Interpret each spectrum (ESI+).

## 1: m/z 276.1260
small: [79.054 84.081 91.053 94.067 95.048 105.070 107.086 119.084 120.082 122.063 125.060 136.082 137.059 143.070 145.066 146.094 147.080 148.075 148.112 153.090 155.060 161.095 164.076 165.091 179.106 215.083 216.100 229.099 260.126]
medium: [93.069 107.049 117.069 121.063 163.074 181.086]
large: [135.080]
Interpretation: Ion formula probably C12H22NO4S+. Retention time: 163 s.
Fragment ions: 79.054 C6H7+ | 93.069 C7H9+ | 105.070 C8H9+ | 107.049 C7H7O+ | 117.069 C9H9+ | 119.084 C9H11+ | 121.063 C8H9O+ | 125.060 C7H9O2+ | 135.080 C9H11O+ | 143.070 C7H11O3+ | 147.080 C10H11O+ | 153.090 C9H13O2+ | 161.095 C11H13O+ | 163.074 C10H11O2+ | 165.091 C10H13O2+ | 179.106 C11H15O2+ | 181.086 C10H13O3+

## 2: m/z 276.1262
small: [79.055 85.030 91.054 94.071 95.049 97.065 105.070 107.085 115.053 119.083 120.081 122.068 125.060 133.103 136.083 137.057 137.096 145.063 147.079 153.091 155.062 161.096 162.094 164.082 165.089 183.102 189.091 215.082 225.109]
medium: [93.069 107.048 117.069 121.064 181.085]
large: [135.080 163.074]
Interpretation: Ion formula probably C12H22NO4S+. Retention time: 164 s.
Fragment ions: 79.055 C6H7+ | 91.054 C7H7+ | 93.069 C7H9+ | 107.048 C7H7O+ | 107.085 C8H11+ | 115.053 C9H7+ | 117.069 C9H9+ | 121.064 C8H9O+ | 135.080 C9H11O+ | 137.096 C9H13O+ | 153.091 C9H13O2+ | 161.096 C11H13O+ | 163.074 C10H11O2+ | 181.085 C10H13O3+

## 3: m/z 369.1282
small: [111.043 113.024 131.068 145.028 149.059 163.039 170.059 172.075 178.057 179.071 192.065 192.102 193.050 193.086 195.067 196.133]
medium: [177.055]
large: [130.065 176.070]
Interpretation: Ion C16H21N2O8+, likely [M+NH4]+ of C16H17NO8; structure open. Retention time: 165 s.
Fragment ions: 130.065 C9H8N+ | 145.028 C9H5O2+ | 149.059 C9H9O2+ | 176.070 C10H10NO2+
Structure candidates for C16H17NO8 [M+NH4]+, most likely first: Indolylacetylglucuronide, O=C(Cc1c[nH]c2ccccc12)OC1OC(C(=O)O)C(O)C(O)C1O 13% | O=C(O)Cc1cn(C2OC(C(=O)O)C(O)C(O)C2O)c2ccccc12 (in silico) 4% | not listed 83%

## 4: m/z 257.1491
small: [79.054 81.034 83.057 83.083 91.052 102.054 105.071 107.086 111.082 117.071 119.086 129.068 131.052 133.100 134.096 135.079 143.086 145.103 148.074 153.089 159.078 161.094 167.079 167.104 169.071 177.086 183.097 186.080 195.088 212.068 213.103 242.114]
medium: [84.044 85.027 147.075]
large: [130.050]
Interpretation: Ion C12H21N2O4+, likely [M+H]+ of C12H20N2O4; structure open. Likely class: Carboxylic acids and derivatives. Retention time: 165 s.
Fragment ions: 79.054 C6H7+ | 84.044 C4H6NO+ | 85.027 C4H5O2+ | 102.054 C4H8NO2+ | 107.086 C8H11+ | 119.086 C9H11+ | 130.050 C5H8NO3+ | 133.100 C10H13+ | 134.096 C9H12N+ | 135.079 C9H11O+ | 143.086 C11H11+ | 147.075 C5H11N2O3+ | 148.074 C9H10NO+ | 177.086 C6H13N2O4+
Structure candidates for C12H20N2O4 [M+H]+, most likely first: C=CCCCCC(=O)NC(CCC(N)=O)C(=O)O (in silico) 14% | N(2)-[(2E)-3-methylhex-2-enoyl]-glutamine, CCCC(C)=CC(=O)NC(CCC(N)=O)C(=O)O 4% | not listed 82%

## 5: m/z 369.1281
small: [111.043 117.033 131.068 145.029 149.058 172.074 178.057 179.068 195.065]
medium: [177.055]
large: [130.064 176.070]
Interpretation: Ion C16H21N2O8+, likely [M+NH4]+ of C16H17NO8; structure open. Retention time: 165 s.
Fragment ions: 130.064 C9H8N+ | 145.029 C9H5O2+ | 149.058 C9H9O2+ | 176.070 C10H10NO2+ | 177.055 C10H9O3+
Structure candidates for C16H17NO8 [M+NH4]+, most likely first: Indolylacetylglucuronide, O=C(Cc1c[nH]c2ccccc12)OC1OC(C(=O)O)C(O)C(O)C1O 13% | O=C(O)Cc1cn(C2OC(C(=O)O)C(O)C(O)C2O)c2ccccc12 (in silico) 4% | not listed 83%

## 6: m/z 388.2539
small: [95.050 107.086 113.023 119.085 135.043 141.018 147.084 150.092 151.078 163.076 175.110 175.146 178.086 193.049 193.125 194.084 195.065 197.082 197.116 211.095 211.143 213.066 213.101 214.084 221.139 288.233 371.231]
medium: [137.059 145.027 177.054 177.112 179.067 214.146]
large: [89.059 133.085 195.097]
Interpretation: Likely Octaethylene glycol, OCCOCCOCCOCCOCCOCCOCCOCCO (C16H34O9, [M+NH4]+). Retention time: 168 s.
Fragment ions: 89.059 C4H9O2+ (piece *CCOCCO) | 107.086 C8H11+ | 113.023 C5H5O3+ | 119.085 C9H11+ | 133.085 C6H13O3+ (piece *CCOCCOCCO) | 135.043 C8H7O2+ | 137.059 C8H9O2+ | 141.018 C6H5O4+ | 145.027 C9H5O2+ | 150.092 C9H12NO+ | 175.110 C12H15O+ | 177.054 C10H9O3+ | 177.112 C8H17O4+ (piece *CCOCCOCCOCCO) | 178.086 C10H12NO2+ | 195.065 C10H11O4+ | 197.116 C11H17O3+ | 211.095 C11H15O4+
Structure candidates for C16H34O9 [M+NH4]+, most likely first: Octaethylene glycol, OCCOCCOCCOCCOCCOCCOCCOCCO 82% | not listed 18%

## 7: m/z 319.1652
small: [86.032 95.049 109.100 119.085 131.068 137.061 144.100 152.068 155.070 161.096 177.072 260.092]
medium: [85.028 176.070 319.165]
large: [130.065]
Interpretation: [M+H]+ of C17H22N2O4; best candidate, uncertain: C[N+](C)(C)CC(CC(=O)[O-])OC(=O)Cc1c[nH]c2ccccc12. Likely class: Indoles and derivatives. Retention time: 170 s.
Fragment ions: 85.028 C4H5O2+ | 130.065 C9H8N+ | 176.070 C10H10NO2+ | 260.092 C14H14NO4+ | 319.165 C17H23N2O4+ (precursor)
Structure candidates for C17H22N2O4 [M+H]+, most likely first: C[N+](C)(C)CC(CC(=O)[O-])OC(=O)Cc1c[nH]c2ccccc12 61% | not listed 39%

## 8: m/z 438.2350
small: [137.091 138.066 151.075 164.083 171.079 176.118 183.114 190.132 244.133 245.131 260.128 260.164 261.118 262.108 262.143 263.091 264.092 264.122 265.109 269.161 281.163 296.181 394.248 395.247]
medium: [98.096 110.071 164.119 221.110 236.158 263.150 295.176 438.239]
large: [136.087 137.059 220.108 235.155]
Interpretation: Neutral losses: C8H13NO5 to 235.155. Small ions: 151.075 C9H11O2+, 110.071 C5H8N3+, 98.096 C6H12N+. Possible markers: 110.071 (histidine immonium). Formula: undetermined. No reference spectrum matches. Retention time: 176 s.

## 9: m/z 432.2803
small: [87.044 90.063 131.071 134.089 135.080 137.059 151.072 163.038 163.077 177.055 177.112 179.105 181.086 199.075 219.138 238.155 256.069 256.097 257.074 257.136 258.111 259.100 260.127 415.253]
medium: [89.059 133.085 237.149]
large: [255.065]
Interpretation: The ion is C18H42NO10+. Some main peaks are unassigned, so the spectrum may be mixed. Retention time: 177 s.

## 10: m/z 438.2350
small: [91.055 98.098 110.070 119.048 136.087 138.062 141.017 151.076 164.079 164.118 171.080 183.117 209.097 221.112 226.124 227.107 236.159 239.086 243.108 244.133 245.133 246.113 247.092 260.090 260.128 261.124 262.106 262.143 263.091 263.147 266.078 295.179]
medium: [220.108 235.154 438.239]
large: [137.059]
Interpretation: Neutral losses: C8H13NO5 to 235.154. Small ions: 110.070 C5H8N3+. Formula: undetermined. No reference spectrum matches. Retention time: 177 s.

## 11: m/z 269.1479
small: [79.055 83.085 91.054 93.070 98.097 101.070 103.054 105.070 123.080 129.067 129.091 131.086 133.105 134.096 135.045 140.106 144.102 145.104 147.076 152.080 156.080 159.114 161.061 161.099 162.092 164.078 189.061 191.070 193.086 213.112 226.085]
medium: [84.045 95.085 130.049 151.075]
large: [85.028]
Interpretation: Ion C13H21N2O4+, likely [M+H]+ of C13H20N2O4; structure open. Retention time: 179 s.
Fragment ions: 83.085 C6H11+ | 85.028 C4H5O2+ | 93.070 C7H9+ | 95.085 C7H11+ | 98.097 C6H12N+ | 105.070 C8H9+ | 123.080 C8H11O+ | 129.091 C7H13O2+ | 130.049 C5H8NO3+ | 134.096 C9H12N+ | 144.102 C7H14NO2+ | 147.076 C5H11N2O3+ | 151.075 C9H11O2+ | 191.070 C11H11O3+ | 213.112 C11H17O4+

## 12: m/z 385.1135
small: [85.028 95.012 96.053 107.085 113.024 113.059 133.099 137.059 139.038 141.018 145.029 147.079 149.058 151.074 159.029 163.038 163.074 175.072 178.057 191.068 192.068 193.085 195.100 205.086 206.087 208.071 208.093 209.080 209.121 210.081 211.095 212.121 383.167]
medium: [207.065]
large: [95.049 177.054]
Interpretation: Ion C17H21O10+, likely [M+H]+ of C17H20O10; structure open. Retention time: 180 s.
Fragment ions: 85.028 C4H5O2+ | 95.049 C6H7O+ | 137.059 C8H9O2+ | 141.018 C6H5O4+ | 147.079 C10H11O+ | 163.074 C10H11O2+ | 177.054 C10H9O3+ | 195.100 C11H15O3+ | 205.086 C12H13O3+ | 207.065 C11H11O4+ | 209.080 C11H13O4+

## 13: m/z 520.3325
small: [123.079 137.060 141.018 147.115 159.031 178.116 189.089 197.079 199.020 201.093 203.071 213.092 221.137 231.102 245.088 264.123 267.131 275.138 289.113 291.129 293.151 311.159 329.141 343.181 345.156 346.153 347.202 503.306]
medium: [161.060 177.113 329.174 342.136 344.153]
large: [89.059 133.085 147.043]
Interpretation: Ion formula probably C22H50NO12+. Retention time: 184 s.
Fragment ions: 89.059 C4H9O2+ | 133.085 C6H13O3+ | 137.060 C8H9O2+ | 141.018 C6H5O4+ | 147.043 C9H7O2+ | 161.060 C10H9O2+ | 177.113 C11H15NO+• | 197.079 C10H13O4+ | 221.137 C10H21O5+ | 289.113 C9H21O10+ | 503.306 C22H47O12+

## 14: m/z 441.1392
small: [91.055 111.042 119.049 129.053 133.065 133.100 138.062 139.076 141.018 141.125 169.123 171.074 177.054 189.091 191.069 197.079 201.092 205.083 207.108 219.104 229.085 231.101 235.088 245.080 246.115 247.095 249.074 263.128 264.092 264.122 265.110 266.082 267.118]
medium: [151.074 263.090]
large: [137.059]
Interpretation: Small ions: 139.076 C8H11O2+, 133.100 C10H13+. Formula: undetermined. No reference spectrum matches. Retention time: 184 s.

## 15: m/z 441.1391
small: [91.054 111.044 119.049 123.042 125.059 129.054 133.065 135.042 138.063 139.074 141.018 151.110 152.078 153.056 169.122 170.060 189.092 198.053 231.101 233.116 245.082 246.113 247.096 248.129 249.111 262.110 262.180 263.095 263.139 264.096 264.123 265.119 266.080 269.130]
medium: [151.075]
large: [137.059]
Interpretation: Small ions: 169.122 C10H17O2+, 151.075 C9H11O2+, 129.054 C6H9O3+. Tentative formulas, best first: C21H21N4O7+ (93% of fragment height); C17H27N2NaO8P+ (95% of fragment height). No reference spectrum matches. Retention time: 188 s.

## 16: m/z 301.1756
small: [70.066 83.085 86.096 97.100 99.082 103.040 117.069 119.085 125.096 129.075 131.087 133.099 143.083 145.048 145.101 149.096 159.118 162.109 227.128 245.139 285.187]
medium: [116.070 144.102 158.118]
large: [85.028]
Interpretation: Ion formula probably C14H25N2O5+. Retention time: 189 s.
Fragment ions: 70.066 C4H8N+ | 85.028 C4H5O2+ | 86.096 C5H12N+ | 116.070 C5H10NO2+ | 125.096 C8H13O+ | 144.102 C7H14NO2+ | 145.048 C6H9O4+ | 158.118 C8H16NO2+ | 227.128 C12H19O4+

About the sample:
Sample origin: Homo sapiens
MS platform: maXis
Treatment: flash freeze
Material: urine
Title: Urine Storage Study 5.16.22
Keywords: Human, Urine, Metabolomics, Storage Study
